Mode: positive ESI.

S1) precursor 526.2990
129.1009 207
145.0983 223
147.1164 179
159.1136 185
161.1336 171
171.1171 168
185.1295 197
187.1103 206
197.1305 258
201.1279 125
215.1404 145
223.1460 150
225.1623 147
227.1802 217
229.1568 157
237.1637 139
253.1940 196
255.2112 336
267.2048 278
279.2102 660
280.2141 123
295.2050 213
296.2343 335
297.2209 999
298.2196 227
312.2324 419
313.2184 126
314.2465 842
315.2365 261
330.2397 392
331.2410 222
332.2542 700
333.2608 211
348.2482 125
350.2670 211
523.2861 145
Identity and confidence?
Ion formula probably C27H44NO9+. Estimated probability 0.54. It comes off at 216 s.
Peak formulas, by exact mass: 147.1164 = C11H15+; 171.1171 = C13H15+; 185.1295 = C14H17+; 187.1103 = C13H15O+; 197.1305 = C15H17+; 201.1279 = C14H17O+; 215.1404 = C15H19O+; 223.1460 = C17H19+; 225.1623 = C17H21+; 229.1568 = C16H21O+; 237.1637 = C18H21+; 253.1940 = C19H25+; 255.2112 = C19H27+; 279.2102 = C21H27+; 296.2343 = C21H30N+; 297.2209 = C21H29O+; 312.2324 = C21H30NO+; 314.2465 = C21H32NO+; 330.2397 = C21H32NO2+ (loss of C6H12O7); 331.2410 = C25H31+ (loss of C2H13NO9); 332.2542 = C21H34NO2+ (loss of C6H10O7); 333.2608 = C18H37O5+ (loss of C9H7NO4); 350.2670 = C21H36NO3+ (loss of C6H8O6)

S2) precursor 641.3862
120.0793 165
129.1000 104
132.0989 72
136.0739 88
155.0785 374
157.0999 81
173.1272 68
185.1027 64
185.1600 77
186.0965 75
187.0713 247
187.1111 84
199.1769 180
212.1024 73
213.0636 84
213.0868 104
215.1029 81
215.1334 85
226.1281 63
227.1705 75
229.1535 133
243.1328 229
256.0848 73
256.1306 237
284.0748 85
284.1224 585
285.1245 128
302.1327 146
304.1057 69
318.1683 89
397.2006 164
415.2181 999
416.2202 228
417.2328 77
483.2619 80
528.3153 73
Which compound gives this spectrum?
Likely formula C30H52N6O9 ([M+H]+, ion C30H53N6O9+). Estimated probability 0.90. It comes off at 217 s.
Peak formulas, by exact mass: 120.0793 = C8H10N+; 136.0739 = C8H10NO+; 157.0999 = C12H13+; 173.1272 = C8H17N2O2+; 185.1027 = C7H13N4O2+; 186.0965 = C6H12N5O2+; 187.1111 = C13H15O+; 212.1024 = C9H14N3O3+; 213.0636 = C12H9N2O2+; 229.1535 = C11H21N2O3+; 256.1306 = C16H18NO2+; 284.1224 = C12H18N3O5+; 302.1327 = C12H20N3O6+; 397.2006 = C13H29N6O8+; 415.2181 = C18H31N4O7+

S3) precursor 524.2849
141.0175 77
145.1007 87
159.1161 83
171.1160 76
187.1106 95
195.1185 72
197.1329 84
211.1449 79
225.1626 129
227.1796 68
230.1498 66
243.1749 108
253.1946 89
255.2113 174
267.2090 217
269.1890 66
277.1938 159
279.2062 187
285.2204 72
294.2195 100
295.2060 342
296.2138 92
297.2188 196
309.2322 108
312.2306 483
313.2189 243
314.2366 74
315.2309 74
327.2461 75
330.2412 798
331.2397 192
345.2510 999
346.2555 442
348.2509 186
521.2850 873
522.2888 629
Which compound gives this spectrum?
Precursor loses C6H8O6 to 348.2509. Low-mass fragments fit 171.1160 C13H15+, 159.1161 C12H15+, 145.1007 C11H13+. No confident formula. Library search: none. It comes off at 217 s.

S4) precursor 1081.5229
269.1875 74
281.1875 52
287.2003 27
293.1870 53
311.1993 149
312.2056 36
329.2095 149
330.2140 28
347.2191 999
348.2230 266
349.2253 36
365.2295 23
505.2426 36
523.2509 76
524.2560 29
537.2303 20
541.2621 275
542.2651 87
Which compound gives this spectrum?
Ion formula probably C52H86N2NaO16S2+. Likely class: Steroids and steroid derivatives. Another ion of the same compound would help confirm this. Estimated probability 0.88. It comes off at 221 s.

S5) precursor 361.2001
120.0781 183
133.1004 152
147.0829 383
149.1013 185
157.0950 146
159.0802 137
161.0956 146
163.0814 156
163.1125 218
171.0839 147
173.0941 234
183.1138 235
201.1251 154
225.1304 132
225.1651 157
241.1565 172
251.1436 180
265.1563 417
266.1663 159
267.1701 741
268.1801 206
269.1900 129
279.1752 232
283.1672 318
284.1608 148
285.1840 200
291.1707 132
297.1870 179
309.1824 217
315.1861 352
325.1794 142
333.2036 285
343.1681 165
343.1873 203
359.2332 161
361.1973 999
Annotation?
Tentatively Cortisone, CC12CCC(=O)C=C1CCC1C2C(=O)CC2(C)C1CCC2(O)C(=O)CO (C21H28O5, [M+H]+). Likely class: Steroids and steroid derivatives. Estimated probability 0.64. It comes off at 222 s.
Peak formulas, by exact mass: 133.1004 = C10H13+; 159.0802 = C11H11O+; 161.0956 = C11H13O+; 173.0941 = C12H13O+ (loss of C9H16O4); 183.1138 = C14H15+ (loss of C7H14O5); 201.1251 = C14H17O+ (loss of C7H12O4); 241.1565 = C17H21O+ (loss of C4H8O4); 251.1436 = C18H19O+ (loss of C3H10O4); 265.1563 = C19H21O+ (loss of C2H8O4); 267.1701 = C19H23O+ (loss of C2H6O4); 269.1900 = C19H25O+ (loss of C2H4O4); 283.1672 = C19H23O2+ (loss of C2H6O3); 285.1840 = C19H25O2+ (loss of C2H4O3); 325.1794 = C21H25O3+ (loss of 2 H2O); 333.2036 = C20H29O4+ (loss of CO); 343.1873 = C21H27O4+ (loss of H2O); 361.1973 = C21H29O5+ (precursor)
Ranked candidates for C21H28O5 [M+H]+: 0.64 Cortisone, CC12CCC(=O)C=C1CCC1C2C(=O)CC2(C)C1CCC2(O)C(=O)CO; 0.07 CC12C3=CCC(=O)C1OC1CC4(C)C(CCC4(O)C(=O)CO)C(CC3)C12; 0.29 none of these

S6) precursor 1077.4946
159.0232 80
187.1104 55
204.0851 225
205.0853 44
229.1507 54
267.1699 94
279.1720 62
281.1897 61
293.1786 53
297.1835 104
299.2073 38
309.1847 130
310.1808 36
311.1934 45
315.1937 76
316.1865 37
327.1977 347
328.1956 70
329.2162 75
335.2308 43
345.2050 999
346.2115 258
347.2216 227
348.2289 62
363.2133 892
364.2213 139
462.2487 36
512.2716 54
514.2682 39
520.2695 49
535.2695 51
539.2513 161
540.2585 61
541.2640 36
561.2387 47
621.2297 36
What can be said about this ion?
Likely formula C27H38O11 ([2M+H]+, ion C54H77O22+). Another ion of the same compound would help confirm this. Estimated probability 0.74. It comes off at 226 s.
Peak formulas, by exact mass: 187.1104 = C13H15O+; 205.0853 = C12H13O3+; 279.1720 = C20H23O+; 281.1897 = C20H25O+; 297.1835 = C20H25O2+; 309.1847 = C21H25O2+; 315.1937 = C20H27O3+; 327.1977 = C14H31O8+; 345.2050 = C21H29O4+; 347.2216 = C21H31O4+; 363.2133 = C21H31O5+

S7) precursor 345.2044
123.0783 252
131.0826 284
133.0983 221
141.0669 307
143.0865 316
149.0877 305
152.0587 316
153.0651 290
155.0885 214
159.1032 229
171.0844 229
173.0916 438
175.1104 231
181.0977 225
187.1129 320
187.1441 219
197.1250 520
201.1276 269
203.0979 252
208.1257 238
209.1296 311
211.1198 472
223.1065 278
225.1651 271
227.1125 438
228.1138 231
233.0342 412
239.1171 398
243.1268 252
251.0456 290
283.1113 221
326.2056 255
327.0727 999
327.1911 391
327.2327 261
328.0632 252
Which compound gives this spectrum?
Precursor loses H2O to 327.1911. No confident formula. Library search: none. It comes off at 226 s.

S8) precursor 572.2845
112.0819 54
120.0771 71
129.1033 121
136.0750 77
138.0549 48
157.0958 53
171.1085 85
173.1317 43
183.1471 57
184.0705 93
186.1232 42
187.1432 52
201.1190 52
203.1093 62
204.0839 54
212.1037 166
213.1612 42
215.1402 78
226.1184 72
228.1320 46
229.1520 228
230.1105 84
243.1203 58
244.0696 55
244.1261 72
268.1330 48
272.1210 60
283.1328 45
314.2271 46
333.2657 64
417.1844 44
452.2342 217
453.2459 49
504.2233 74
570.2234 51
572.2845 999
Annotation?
Precursor loses C5H8 to 504.2233. Low-mass fragments fit 173.1317 C13H17+. No confident formula. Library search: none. It comes off at 228 s.

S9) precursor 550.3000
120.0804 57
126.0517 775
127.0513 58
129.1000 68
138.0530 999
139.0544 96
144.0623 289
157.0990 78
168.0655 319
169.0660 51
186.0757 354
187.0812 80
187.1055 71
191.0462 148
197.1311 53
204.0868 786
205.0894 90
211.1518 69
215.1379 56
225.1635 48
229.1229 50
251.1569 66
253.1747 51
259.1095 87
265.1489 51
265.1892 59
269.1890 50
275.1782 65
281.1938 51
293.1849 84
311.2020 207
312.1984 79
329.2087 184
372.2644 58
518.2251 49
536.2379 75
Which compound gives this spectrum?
Ion formula probably C29H44NO9+. Estimated probability 0.55. It comes off at 229 s.
Peak formulas, by exact mass: 120.0804 = C8H10N+; 138.0530 = C7H8NO2+; 157.0990 = C12H13+; 168.0655 = C8H10NO3+; 186.0757 = C8H12NO4+; 197.1311 = C15H17+; 204.0868 = C8H14NO5+; 225.1635 = C17H21+; 229.1229 = C15H17O2+; 259.1095 = C19H15O+; 269.1890 = C19H25O+; 275.1782 = C21H23+; 281.1938 = C13H29O6+; 311.2020 = C14H31O7+; 312.1984 = C13H30NO7+; 329.2087 = C21H29O3+; 372.2644 = C27H34N+ (loss of C2H10O9)

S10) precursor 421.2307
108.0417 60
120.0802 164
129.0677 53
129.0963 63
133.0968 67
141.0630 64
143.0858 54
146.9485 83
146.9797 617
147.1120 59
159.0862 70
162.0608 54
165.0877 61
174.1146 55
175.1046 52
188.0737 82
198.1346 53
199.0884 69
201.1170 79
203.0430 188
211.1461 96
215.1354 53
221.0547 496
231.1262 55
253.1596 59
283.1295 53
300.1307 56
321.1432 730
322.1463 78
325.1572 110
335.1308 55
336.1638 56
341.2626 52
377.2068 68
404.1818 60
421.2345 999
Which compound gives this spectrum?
Low-mass fragments fit 120.0802 C8H10N+. Often a marker: 120.0802 (phenylalanine immonium); isomers are possible. No confident formula. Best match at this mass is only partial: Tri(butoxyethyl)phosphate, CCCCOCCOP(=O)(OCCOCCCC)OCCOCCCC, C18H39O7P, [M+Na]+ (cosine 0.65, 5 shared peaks). It comes off at 233 s.

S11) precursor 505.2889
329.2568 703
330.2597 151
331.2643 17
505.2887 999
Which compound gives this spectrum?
Ion formula probably C27H41N2O7+. Likely class: Steroids and steroid derivatives. Estimated probability 0.72. It comes off at 243 s.
Peak formulas, by exact mass: 329.2568 = C21H33N2O+ (loss of C6H8O6); 505.2887 = C27H41N2O7+ (precursor)

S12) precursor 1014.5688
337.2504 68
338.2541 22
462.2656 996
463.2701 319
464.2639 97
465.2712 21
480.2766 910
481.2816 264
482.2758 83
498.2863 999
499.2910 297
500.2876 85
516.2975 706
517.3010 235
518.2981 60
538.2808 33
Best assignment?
Ion formula probably C52H88NO14S2+. Another ion of the same compound would help confirm this. Estimated probability 0.69. It comes off at 247 s.
Peak formulas, by exact mass: 337.2504 = C24H33O+

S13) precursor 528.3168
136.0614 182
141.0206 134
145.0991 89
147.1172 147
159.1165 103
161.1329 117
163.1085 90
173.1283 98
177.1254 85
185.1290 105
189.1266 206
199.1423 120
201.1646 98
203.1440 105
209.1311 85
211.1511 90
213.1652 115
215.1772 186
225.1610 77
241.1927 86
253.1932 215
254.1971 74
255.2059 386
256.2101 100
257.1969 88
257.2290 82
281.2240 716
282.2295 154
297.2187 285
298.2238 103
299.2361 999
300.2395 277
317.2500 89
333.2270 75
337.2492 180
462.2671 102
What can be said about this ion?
Likely formula C27H42O9 ([M+NH4]+, ion C27H46NO9+). A better scan would help confirm this. Estimated probability 0.83. It comes off at 260 s.
Peak formulas, by exact mass: 145.0991 = C11H13+; 147.1172 = C11H15+; 159.1165 = C12H15+; 161.1329 = C12H17+; 177.1254 = C12H17O+; 189.1266 = C13H17O+; 209.1311 = C16H17+; 215.1772 = C16H23+; 225.1610 = C17H21+; 241.1927 = C18H25+; 253.1932 = C19H25+; 281.2240 = C21H29+; 299.2361 = C21H31O+; 333.2270 = C17H33O6+ (loss of C10H13NO3); 337.2492 = C24H33O+ (loss of C3H13NO8); 462.2671 = C22H40NO9+ (loss of C5H6)

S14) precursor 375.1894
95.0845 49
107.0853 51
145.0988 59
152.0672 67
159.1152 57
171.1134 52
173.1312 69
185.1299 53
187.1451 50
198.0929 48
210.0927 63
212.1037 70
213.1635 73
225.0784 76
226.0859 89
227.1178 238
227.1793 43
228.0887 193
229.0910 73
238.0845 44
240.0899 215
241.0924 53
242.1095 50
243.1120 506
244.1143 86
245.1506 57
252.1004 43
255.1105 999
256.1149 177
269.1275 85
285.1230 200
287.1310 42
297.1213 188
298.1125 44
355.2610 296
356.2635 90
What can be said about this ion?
Likely formula C20H26N2O5 ([M+H]+, ion C20H27N2O5+). Estimated probability 0.89. It comes off at 261 s.
Peak formulas, by exact mass: 95.0845 = C7H11+; 107.0853 = C8H11+; 145.0988 = C11H13+; 159.1152 = C12H15+; 173.1312 = C13H17+; 185.1299 = C14H17+ (loss of C6H10N2O5); 187.1451 = C14H19+ (loss of C6H8N2O5); 212.1037 = C14H14NO+ (loss of C6H13NO4); 213.1635 = C16H21+ (loss of C4H6N2O5); 226.0859 = C14H12NO2+ (loss of C6H15NO3); 227.1178 = C14H15N2O+ (loss of C6H12O4); 227.1793 = C17H23+ (loss of C3H4N2O5); 243.1120 = C14H15N2O2+ (loss of C6H12O3); 245.1506 = C16H21O2+ (loss of C4H6N2O3); 255.1105 = C15H15N2O2+ (loss of C5H12O3); 269.1275 = C16H17N2O2+ (loss of C4H10O3); 285.1230 = C16H17N2O3+ (loss of C4H10O2); 297.1213 = C17H17N2O3+ (loss of C3H10O2)

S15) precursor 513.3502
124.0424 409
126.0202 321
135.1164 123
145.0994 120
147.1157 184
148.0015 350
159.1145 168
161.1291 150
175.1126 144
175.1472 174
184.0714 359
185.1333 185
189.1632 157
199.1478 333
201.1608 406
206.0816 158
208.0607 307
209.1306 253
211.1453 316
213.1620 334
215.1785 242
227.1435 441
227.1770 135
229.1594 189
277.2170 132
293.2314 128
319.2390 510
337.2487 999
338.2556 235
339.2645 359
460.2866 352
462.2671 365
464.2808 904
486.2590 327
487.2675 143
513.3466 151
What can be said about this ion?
Low-mass fragments fit 135.1164 C10H15+. Ranked ion formulas (unconfirmed): C27H49N2O7+ 0.11. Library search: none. It comes off at 279 s.

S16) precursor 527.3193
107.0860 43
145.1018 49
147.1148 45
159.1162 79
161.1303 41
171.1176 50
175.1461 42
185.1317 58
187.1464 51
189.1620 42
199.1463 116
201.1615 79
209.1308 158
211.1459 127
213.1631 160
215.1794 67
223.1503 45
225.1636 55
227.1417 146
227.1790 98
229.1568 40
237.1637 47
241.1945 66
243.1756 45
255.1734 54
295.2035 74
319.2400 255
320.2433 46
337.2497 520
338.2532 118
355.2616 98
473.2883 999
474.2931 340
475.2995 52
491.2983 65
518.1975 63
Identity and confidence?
Precursor loses 3 H2O to 473.2883. Low-mass fragments fit 159.1162 C12H15+. No confident formula. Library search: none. It comes off at 280 s.

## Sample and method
Source given for the study: animalia
Instrument: maXis
Preparation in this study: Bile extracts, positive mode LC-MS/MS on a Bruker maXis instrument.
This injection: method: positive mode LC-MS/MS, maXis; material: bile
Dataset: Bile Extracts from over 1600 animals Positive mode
